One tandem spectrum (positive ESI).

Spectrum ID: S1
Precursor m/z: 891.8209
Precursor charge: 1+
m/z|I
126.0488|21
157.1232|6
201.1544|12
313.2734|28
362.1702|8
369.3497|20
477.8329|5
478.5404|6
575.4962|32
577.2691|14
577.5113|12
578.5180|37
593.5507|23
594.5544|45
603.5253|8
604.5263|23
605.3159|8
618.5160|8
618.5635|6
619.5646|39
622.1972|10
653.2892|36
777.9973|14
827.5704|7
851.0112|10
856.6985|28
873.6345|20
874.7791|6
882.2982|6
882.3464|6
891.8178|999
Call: The ion is C56H108NO6+. What was isolated is the M+1 isotope of that ion.

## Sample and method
Sample origin: Homo sapiens
MS platform: 6545 Q-TOF LC/MS
This injection: dose: 40 uL injection
Title: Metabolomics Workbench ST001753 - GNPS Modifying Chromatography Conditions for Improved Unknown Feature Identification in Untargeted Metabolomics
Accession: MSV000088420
